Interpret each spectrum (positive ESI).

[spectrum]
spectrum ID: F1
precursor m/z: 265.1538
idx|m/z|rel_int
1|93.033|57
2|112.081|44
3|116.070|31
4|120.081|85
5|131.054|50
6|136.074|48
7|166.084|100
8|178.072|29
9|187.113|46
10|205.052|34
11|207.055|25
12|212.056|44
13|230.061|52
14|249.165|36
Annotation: Ion formula probably C14H21N2O3+. A better scan would help confirm this. Eluted at 2.3 min.

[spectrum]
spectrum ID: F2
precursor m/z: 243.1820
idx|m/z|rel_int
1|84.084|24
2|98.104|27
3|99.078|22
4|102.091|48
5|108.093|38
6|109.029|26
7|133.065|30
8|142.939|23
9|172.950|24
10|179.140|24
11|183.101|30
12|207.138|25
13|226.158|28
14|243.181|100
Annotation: Ranked ion formulas (unconfirmed): C11H23N4O2+ (61% of fragment height). If right, neutral C11H22N4O2, [M+H]+. Assuming C11H23N4O2+: peaks explained: 133.065 C9H9O+, 109.029 C6H5O2+, 102.091 C5H12NO+. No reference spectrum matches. Eluted at 2.1 min.

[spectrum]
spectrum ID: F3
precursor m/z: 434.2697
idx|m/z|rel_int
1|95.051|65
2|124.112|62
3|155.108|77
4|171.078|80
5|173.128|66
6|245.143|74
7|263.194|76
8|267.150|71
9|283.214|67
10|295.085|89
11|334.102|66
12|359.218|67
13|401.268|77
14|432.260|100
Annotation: Low-mass fragments fit 155.108 C9H15O2+, 124.112 C8H14N+. No confident formula. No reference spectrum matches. Eluted at 4.7 min.

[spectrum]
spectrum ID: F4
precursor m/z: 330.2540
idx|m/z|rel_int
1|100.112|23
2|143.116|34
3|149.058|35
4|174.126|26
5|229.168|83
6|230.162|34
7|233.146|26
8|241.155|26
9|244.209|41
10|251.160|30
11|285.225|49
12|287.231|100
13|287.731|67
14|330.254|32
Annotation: Low-mass fragments fit 100.112 C6H14N+. No confident formula. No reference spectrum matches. Eluted at 4.0 min.

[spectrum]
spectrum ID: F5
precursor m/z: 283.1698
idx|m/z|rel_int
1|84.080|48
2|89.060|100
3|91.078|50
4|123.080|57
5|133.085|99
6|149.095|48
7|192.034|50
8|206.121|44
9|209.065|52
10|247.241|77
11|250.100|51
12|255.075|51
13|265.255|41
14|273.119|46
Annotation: Low-mass fragments fit 89.060 C4H9O2+, 84.080 C5H10N+. No confident formula. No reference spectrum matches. Eluted at 2.2 min.

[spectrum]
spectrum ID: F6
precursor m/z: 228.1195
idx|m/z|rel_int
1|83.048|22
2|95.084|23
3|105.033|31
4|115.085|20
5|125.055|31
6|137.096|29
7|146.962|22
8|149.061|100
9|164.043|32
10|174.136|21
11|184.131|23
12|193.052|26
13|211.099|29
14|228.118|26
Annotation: Ion formula probably C9H19NNaO4+. Another ion of the same compound would help confirm this. Eluted at 1.0 min.

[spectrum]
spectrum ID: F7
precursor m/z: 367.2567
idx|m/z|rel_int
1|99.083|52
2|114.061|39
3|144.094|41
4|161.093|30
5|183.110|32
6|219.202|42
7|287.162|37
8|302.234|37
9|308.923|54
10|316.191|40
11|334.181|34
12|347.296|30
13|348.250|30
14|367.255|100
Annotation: Composition C18H36N2NaO4+; not identified further. Another ion of the same compound would help confirm this. Some main peaks are unassigned, so the spectrum may be mixed. Eluted at 4.7 min.

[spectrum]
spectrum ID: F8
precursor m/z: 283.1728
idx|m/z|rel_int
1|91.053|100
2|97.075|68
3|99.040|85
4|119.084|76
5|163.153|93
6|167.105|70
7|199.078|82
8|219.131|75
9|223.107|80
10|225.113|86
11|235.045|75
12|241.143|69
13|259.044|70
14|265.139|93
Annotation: Composition C12H27O7+; not identified further. A better scan would help confirm this. Some main peaks are unassigned, so the spectrum may be mixed. Eluted at 2.3 min.

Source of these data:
Species: Homo sapiens
MS platform: maXis
Material: skin swab, Face
Treatment: personal products resumed
Method: C18 positive ESI, maXis Q-TOF
Time: week 9
Clinical group: healthy
Dataset: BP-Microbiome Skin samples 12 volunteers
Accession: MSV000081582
